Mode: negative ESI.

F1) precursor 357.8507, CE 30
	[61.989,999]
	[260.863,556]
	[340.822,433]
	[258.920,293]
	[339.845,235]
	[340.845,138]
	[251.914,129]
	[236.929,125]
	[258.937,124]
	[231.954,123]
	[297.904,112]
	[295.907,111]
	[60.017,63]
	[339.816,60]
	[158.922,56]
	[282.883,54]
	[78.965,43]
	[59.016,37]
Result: Likely inorganic or metal-containing ion. RT 498 s.

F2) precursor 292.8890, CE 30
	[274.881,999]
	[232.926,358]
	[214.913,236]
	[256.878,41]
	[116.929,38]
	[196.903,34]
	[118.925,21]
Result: Likely inorganic or metal-containing ion. RT 583 s.

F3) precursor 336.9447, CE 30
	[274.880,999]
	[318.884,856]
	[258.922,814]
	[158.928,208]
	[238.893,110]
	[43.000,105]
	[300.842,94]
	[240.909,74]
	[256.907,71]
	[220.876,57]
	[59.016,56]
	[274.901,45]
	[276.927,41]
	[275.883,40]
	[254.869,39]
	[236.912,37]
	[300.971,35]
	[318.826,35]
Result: Likely inorganic or metal-containing ion. The spectrum may be mixed. RT 527 s.

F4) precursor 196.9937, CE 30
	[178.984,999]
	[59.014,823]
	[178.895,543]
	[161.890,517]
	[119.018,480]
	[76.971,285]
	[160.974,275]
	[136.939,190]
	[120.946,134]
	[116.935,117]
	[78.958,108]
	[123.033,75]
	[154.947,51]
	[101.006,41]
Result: Likely inorganic or metal-containing ion. RT 585 s.

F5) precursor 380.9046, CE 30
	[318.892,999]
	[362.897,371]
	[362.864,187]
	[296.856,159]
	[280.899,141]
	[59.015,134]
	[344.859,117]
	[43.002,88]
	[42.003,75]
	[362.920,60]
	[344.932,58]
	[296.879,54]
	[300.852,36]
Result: Likely inorganic or metal-containing ion. This scan alone may not settle the call. The spectrum may be mixed. RT 592 s.

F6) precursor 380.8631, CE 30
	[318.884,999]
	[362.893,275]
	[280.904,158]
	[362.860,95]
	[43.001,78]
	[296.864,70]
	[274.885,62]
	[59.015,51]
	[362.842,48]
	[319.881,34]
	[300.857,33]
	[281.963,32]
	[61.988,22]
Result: Likely inorganic or metal-containing ion. The spectrum may be mixed. RT 593 s.

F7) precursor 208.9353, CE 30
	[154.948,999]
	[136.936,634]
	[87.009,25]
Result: Likely inorganic or metal-containing ion. This scan alone may not settle the call. RT 587 s.

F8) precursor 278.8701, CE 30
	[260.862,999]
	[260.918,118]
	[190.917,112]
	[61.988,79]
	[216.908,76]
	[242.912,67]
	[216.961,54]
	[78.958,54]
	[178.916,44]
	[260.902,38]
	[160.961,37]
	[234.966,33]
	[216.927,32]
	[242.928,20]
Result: Likely inorganic or metal-containing ion. RT 507 s.

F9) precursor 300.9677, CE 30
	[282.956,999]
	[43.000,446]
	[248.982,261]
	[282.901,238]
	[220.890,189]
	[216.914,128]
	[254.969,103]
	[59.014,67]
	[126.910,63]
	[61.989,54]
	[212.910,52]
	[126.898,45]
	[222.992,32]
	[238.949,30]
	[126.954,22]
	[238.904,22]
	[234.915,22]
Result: Likely inorganic or metal-containing ion. RT 594 s.

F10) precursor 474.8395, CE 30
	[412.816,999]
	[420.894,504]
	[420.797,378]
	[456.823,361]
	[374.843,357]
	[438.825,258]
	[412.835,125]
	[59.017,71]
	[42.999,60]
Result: Likely inorganic or metal-containing ion. This scan alone may not settle the call. RT 585 s.

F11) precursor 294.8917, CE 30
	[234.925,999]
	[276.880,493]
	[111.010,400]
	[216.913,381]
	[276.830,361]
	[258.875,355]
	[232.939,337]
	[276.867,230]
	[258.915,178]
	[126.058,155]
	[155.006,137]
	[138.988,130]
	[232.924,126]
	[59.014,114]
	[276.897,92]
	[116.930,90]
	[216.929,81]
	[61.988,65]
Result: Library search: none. Formula: undetermined. Losses from the precursor: H2O to 276.880. Fragments with one fitting formula: 59.014 C2H3O2-. The spectrum may be mixed. RT 504 s.

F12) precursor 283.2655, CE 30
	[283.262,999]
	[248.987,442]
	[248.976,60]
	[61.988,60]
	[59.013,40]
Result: Tentative composition C18H35O2-. This scan alone may not settle the call. RT 592 s.

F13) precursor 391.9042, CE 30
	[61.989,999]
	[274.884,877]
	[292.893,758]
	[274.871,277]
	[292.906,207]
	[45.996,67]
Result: Likely inorganic or metal-containing ion. RT 583 s.

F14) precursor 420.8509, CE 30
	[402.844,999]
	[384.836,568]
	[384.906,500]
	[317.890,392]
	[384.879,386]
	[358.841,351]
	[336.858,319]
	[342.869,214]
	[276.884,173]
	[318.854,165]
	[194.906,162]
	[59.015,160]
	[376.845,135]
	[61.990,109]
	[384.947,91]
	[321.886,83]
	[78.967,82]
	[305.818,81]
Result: Tentative composition C13H7Cl6O3-. RT 595 s.

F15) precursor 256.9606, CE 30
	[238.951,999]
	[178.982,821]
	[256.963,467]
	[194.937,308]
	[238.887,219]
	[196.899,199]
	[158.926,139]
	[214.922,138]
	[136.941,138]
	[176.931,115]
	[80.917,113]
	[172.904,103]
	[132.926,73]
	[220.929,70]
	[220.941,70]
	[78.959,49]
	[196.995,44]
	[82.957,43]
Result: Likely inorganic or metal-containing ion. RT 584 s.

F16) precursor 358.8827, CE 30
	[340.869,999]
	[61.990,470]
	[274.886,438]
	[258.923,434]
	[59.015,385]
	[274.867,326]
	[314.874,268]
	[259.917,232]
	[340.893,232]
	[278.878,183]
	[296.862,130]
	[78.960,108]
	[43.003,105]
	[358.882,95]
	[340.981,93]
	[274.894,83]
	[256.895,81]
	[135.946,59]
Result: Likely inorganic or metal-containing ion. This scan alone may not settle the call. RT 591 s.

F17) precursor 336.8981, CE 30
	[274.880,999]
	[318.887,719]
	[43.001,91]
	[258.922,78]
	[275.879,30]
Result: Likely inorganic or metal-containing ion. RT 589 s.

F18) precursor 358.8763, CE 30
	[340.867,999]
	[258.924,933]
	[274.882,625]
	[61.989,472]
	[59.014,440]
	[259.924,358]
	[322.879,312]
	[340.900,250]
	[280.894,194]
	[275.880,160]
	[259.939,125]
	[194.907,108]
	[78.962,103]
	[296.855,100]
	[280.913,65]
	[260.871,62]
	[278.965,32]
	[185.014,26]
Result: Likely inorganic or metal-containing ion. RT 589 s.

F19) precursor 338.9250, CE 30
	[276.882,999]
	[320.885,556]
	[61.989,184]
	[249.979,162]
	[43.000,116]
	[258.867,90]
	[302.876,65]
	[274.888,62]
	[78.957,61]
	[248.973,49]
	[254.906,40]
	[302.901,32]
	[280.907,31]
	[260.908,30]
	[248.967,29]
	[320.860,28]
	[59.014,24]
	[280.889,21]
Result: Likely inorganic or metal-containing ion. The spectrum may be mixed. RT 595 s.

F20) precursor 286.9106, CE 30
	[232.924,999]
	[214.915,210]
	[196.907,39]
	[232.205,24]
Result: Likely inorganic or metal-containing ion. This scan alone may not settle the call. RT 583 s.

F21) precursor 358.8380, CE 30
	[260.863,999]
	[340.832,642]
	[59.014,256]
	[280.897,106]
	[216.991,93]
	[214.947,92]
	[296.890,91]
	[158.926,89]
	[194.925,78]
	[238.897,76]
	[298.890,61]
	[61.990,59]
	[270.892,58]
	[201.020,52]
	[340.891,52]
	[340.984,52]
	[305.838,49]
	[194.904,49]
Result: Likely inorganic or metal-containing ion. RT 508 s.

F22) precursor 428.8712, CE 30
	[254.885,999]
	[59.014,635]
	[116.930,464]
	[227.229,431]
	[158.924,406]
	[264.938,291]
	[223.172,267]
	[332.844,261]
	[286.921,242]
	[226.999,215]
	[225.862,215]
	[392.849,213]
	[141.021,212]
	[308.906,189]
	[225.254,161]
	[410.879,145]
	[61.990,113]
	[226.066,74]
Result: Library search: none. Formula: undetermined. Losses from the precursor: 2 H2O to 392.849. Fragments with one fitting formula: 59.014 C2H3O2-. RT 550 s.

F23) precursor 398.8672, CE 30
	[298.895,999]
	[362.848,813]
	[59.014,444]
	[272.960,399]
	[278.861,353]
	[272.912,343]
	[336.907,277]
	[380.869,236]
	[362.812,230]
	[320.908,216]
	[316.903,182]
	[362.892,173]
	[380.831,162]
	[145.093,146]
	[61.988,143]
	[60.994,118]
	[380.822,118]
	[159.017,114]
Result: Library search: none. Formula: undetermined. Losses from the precursor: 2 H2O to 362.848. Fragments with one fitting formula: 59.014 C2H3O2-. The spectrum may be mixed. RT 554 s.

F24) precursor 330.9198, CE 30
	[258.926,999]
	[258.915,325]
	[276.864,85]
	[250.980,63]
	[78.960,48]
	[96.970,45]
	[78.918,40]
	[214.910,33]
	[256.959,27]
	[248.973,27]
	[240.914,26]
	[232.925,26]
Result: Likely inorganic or metal-containing ion. RT 587 s.

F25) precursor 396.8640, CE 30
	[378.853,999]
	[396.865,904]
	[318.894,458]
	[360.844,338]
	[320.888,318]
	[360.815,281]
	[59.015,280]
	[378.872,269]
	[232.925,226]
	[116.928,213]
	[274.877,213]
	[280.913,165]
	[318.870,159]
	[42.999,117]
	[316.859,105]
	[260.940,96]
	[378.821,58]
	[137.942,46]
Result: Likely inorganic or metal-containing ion. This scan alone may not settle the call. RT 593 s.

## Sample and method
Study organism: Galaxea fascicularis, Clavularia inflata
Acquired on: ABI Sciex 6600 TripleTOF
This injection: material: whole coral holobiont; time: 72 h; method: HILIC, negative mode; treatment: control (27 °C); chromatography: HILIC; ACQUITY UPLC BEH Amide (100 x 2.1mm,1.7um)
Title: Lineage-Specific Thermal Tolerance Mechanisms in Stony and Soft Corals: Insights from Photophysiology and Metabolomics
